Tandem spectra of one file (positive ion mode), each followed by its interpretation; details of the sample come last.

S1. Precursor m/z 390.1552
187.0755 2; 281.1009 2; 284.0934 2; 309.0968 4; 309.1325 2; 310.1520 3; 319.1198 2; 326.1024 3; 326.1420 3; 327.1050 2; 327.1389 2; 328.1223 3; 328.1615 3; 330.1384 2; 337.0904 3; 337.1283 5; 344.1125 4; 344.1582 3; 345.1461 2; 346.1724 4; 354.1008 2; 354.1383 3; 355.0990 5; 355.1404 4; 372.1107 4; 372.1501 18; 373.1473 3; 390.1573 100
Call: Neutral losses: C2H6O to 344.1125. RT = 192 s

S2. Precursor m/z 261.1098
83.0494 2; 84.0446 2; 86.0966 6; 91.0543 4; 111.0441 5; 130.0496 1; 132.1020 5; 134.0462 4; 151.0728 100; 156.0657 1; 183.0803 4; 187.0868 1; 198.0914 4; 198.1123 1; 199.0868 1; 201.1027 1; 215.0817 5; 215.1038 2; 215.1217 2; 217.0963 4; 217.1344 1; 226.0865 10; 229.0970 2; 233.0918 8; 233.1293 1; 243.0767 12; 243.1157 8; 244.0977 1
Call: Ion formula probably C13H18NaO4+. This spectrum alone may not be enough to confirm it. (p = 0.68). RT = 157 s.
Assigned peaks: 183.0803 C13H11O+ (loss of H7NaO3); 151.0728 C7H12NaO2+; 111.0441 C6H7O2+

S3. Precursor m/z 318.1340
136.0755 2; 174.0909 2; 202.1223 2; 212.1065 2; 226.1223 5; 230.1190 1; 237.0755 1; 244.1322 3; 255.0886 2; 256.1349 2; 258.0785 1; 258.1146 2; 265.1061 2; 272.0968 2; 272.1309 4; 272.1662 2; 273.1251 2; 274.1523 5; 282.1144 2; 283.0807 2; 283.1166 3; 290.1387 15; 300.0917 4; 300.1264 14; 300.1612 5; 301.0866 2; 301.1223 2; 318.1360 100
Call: Neutral losses: CO to 290.1387, C2H2O3 to 244.1322. Fragments with one fitting formula: 136.0755 C8H10NO+. RT = 186 s

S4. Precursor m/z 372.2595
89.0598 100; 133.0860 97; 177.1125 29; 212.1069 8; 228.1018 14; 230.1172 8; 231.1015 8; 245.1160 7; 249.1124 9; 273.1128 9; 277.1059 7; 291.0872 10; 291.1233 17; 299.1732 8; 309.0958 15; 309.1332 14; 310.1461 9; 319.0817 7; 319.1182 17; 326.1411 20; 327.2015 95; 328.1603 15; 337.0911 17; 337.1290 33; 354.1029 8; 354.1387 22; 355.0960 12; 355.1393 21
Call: Ion C16H38NO8+, likely [M+NH4]+ of C16H34O8; structure open. This scan alone may not settle the call. (p = 0.74). RT = 199 s.
Structure candidates for C16H34O8 [M+NH4]+, most likely first: CCOCCOCCOCCOCCOCCOCCOCCO: 10%; not listed: 90%
Assigned peaks: 327.2015 C14H31O8+ (loss of C2H7N); 177.1125 C8H17O4+; 133.0860 C6H13O3+; 89.0598 C4H9O2+

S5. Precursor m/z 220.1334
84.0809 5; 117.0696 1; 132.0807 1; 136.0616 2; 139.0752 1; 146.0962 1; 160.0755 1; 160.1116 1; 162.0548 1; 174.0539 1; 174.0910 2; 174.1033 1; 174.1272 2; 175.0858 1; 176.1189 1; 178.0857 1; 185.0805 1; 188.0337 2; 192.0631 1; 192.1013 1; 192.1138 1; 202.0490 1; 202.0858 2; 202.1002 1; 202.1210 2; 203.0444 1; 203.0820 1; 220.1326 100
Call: Ion C13H18NO2+, likely [M+H]+ of C13H17NO2; structure open. (p = 0.81). RT = 141 s.
Assigned peaks: 220.1326 C13H18NO2+ (precursor); 192.1138 C12H16O2+•; 192.1013 C11H14NO2+ (loss of C2H4); 178.0857 C10H12NO2+ (loss of C3H6); 176.1189 C12H16O+•; 174.1272 C12H16N+ (loss of CH2O2); 174.1033 C12H14O+•; 174.0910 C11H12NO+ (loss of C2H6O); 162.0548 C9H8NO2+ (loss of C4H10); 160.1116 C11H14N+ (loss of C2H4O2); 160.0755 C10H10NO+ (loss of C3H8O); 146.0962 C10H12N+ (loss of C3H6O2); 139.0752 C8H11O2+ (loss of C5H7N); 132.0807 C9H10N+ (loss of C4H8O2); 117.0696 C9H9+; 84.0809 C5H10N+

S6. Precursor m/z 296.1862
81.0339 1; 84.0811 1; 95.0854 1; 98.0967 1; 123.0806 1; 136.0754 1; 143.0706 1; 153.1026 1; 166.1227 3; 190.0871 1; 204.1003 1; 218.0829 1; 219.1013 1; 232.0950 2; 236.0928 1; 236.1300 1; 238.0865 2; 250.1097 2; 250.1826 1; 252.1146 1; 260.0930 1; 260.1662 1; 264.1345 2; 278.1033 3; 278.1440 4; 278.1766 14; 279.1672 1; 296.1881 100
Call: Neutral losses: H2O to 278.1766. Fragments with one fitting formula: 166.1227 C10H16NO+, 143.0706 C7H11O3+, 136.0754 C8H10NO+, 123.0806 C8H11O+, 98.0967 C6H12N+, 95.0854 C7H11+, 84.0811 C5H10N+, 81.0339 C5H5O+. RT = 208 s

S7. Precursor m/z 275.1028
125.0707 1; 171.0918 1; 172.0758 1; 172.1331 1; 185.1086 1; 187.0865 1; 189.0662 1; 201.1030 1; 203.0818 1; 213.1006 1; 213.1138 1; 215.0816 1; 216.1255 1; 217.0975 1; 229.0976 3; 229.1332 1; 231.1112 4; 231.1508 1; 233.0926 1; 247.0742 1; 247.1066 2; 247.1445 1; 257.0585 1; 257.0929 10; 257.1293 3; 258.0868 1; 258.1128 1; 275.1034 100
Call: Ion C14H15N2O4+, likely [M+H]+ of C14H14N2O4; structure open. RT = 163 s

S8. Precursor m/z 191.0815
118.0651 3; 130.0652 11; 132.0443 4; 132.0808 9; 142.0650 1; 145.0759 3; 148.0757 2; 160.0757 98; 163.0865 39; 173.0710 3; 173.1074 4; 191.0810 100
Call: Composition C10H11N2O2+; not identified further. RT = 135 s

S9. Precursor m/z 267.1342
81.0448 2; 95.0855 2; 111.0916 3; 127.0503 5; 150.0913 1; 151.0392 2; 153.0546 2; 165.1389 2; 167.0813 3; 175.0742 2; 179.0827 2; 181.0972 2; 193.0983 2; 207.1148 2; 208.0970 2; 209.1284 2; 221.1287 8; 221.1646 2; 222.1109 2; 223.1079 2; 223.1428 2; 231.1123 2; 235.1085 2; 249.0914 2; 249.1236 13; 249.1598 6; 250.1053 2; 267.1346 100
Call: Ion C13H19N2O4+, likely [M+H]+ of C13H18N2O4; structure open. (p = 0.77). RT = 160 s.
Structure candidates for C13H18N2O4 [M+H]+, most likely first: COc1cc(OC)nc(C2CCCCC2C(=O)O)n1: 44%; not listed: 56%
Assigned peaks: 267.1346 C13H19N2O4+ (precursor); 249.1236 C13H17N2O3+ (loss of H2O); 235.1085 C12H15N2O3+ (loss of CH4O); 231.1123 C13H15N2O2+ (loss of 2 H2O); 223.1079 C11H15N2O3+ (loss of C2H4O); 221.1287 C12H17N2O2+ (loss of CH2O2); 209.1284 C11H17N2O2+ (loss of C2H2O2); 208.0970 C11H14NO3+ (loss of C2H5NO); 181.0972 C9H13N2O2+ (loss of C4H6O2); 167.0813 C8H11N2O2+; 165.1389 C10H17N2+; 153.0546 C8H9O3+; 151.0392 C8H7O3+; 150.0913 C9H12NO+; 127.0503 C5H7N2O2+; 111.0916 C6H11N2+; 95.0855 C7H11+; 81.0448 C4H5N2+

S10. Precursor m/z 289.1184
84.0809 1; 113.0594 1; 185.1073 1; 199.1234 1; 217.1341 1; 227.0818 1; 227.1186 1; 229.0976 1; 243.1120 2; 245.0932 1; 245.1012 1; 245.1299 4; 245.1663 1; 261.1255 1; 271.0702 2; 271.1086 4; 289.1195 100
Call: Ion C15H17N2O4+, likely [M+H]+ of C15H16N2O4; structure open. (p = 0.74). RT = 119 s.
Structure candidates for C15H16N2O4 [M+H]+, most likely first: Apaziquone, Cn1c(C=CCO)c(CO)c2c1C(=O)C=C(N1CC1)C2=O: 27%; CC1=NC(=Cc2[nH]c(C)c(C(=O)O)c2C)C(C)=C1C(=O)O: 4%; not listed: 69%
Assigned peaks: 289.1195 C15H17N2O4+ (precursor); 271.1086 C15H15N2O3+ (loss of H2O); 243.1120 C14H15N2O2+ (loss of CH2O2); 229.0976 C13H13N2O2+ (loss of C2H4O2); 227.1186 C14H15N2O+ (loss of CH2O3); 227.0818 C13H11N2O2+ (loss of C2H6O2); 217.1341 C13H17N2O+ (loss of C2O3); 199.1234 C13H15N2+ (loss of C2H2O4); 185.1073 C12H13N2+; 113.0594 C6H9O2+; 84.0809 C5H10N+

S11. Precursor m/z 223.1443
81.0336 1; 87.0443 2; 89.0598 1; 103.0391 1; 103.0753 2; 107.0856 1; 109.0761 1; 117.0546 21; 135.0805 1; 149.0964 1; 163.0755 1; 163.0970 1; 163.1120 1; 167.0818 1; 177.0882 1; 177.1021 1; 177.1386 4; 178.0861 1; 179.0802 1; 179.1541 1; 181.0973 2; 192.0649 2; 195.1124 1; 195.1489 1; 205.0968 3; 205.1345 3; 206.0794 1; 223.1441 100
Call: Ion formula probably C12H19N2O2+. RT = 172 s

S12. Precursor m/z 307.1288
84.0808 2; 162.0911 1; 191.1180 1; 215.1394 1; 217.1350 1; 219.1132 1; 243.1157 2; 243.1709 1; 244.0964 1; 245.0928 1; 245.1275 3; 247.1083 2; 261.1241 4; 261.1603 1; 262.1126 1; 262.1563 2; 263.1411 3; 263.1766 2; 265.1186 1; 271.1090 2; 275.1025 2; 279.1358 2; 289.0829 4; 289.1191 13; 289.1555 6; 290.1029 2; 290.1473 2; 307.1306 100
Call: Composition C15H19N2O5+; not identified further. This scan alone may not settle the call. (p = 0.92). RT = 161 s.
Assigned peaks: 307.1306 C15H19N2O5+ (precursor); 290.1029 C15H16NO5+ (loss of NH3); 289.1191 C15H17N2O4+ (loss of H2O); 275.1025 C14H15N2O4+ (loss of CH4O); 265.1186 C13H17N2O4+ (loss of C2H2O); 261.1241 C14H17N2O3+ (loss of CH2O2); 247.1083 C13H15N2O3+ (loss of C2H4O2); 245.1275 C14H17N2O2+ (loss of CH2O3); 245.0928 C13H13N2O3+ (loss of C2H6O2); 244.0964 C14H14NO3+ (loss of CH5NO2); 219.1132 C12H15N2O2+ (loss of C3H4O3); 191.1180 C11H15N2O+; 162.0911 C10H12NO+; 84.0808 C5H10N+

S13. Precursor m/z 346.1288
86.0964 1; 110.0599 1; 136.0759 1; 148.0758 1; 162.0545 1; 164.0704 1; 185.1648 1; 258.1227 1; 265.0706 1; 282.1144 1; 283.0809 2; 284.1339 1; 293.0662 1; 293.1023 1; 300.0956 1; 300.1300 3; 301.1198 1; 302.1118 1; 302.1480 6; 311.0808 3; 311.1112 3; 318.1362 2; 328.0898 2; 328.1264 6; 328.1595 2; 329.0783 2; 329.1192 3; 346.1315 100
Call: Fragments with one fitting formula: 136.0759 C8H10NO+, 110.0599 C6H8NO+, 86.0964 C5H12N+. Often a marker: 136.0759 (tyrosine immonium), 86.0964 (leucine or isoleucine immonium); isomers are possible. RT = 121 s

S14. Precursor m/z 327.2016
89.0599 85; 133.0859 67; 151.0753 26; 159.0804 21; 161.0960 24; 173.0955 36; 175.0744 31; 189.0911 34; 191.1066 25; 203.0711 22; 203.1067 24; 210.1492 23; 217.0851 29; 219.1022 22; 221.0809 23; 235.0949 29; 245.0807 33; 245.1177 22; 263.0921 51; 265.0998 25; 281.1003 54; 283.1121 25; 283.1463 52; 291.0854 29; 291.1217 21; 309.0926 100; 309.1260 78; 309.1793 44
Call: Ion formula probably C14H31O8+. RT = 201 s

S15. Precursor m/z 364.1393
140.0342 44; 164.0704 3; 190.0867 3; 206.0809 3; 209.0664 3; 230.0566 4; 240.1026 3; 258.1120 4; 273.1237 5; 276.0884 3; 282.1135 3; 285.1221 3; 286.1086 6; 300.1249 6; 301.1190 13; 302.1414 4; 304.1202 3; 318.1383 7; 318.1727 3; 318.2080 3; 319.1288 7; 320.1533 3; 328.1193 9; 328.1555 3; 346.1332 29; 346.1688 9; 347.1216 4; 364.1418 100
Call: Fragments with one fitting formula: 140.0342 C6H6NO3+. RT = 193 s

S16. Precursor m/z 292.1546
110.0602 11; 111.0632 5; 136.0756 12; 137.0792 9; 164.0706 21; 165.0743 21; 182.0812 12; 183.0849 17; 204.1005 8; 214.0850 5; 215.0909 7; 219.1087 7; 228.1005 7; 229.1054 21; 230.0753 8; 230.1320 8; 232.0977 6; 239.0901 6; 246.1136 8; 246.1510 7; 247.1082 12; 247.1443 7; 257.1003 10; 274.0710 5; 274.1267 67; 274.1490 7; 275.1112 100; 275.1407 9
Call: Fragments with one fitting formula: 136.0756 C8H10NO+, 110.0602 C6H8NO+. RT = 186 s

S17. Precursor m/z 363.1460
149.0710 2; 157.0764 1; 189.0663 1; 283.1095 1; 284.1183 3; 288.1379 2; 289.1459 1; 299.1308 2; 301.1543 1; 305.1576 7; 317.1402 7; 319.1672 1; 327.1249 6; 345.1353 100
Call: Neutral losses: H2O to 345.1353. Formula candidates: C20H19N4O3+, score 0.20; C19H24ClN2O3+, score 0.17. RT = 203 s

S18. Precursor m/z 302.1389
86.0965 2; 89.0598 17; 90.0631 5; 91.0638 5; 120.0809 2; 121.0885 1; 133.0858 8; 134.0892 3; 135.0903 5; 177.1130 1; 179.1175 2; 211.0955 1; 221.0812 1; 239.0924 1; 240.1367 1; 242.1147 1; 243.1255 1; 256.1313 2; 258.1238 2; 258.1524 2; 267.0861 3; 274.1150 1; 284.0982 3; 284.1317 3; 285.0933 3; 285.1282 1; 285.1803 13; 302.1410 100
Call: Fragments with one fitting formula: 133.0858 C6H13O3+, 120.0809 C8H10N+, 89.0598 C4H9O2+, 86.0965 C5H12N+. Often a marker: 133.0858 (polyethylene glycol unit), 89.0598 (polyethylene glycol unit); isomers are possible. RT = 173 s

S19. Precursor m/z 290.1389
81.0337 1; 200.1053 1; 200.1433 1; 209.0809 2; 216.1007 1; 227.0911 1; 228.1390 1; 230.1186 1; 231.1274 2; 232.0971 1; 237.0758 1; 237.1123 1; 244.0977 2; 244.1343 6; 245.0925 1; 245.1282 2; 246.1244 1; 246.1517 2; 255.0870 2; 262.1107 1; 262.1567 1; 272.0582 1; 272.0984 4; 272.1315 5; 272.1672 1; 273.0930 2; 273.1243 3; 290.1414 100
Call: Neutral losses: CH2O2 to 244.1343, C2H6O to 244.0977, C2H4O2 to 230.1186. Fragments with one fitting formula: 81.0337 C5H5O+. RT = 187 s

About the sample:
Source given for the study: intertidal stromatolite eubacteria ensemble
Acquired on: Q Exactive
Preparation in this study: Water filtered, solid-phase extracted (PPL), eluted with methanol; reverse-phase C18 LC-MS on Q Exactive, positive electrospray.
Setting: stromatolite barrage pool
Method: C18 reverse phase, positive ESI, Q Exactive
Material: pool water (dissolved organic matter)
Site: S1
Study: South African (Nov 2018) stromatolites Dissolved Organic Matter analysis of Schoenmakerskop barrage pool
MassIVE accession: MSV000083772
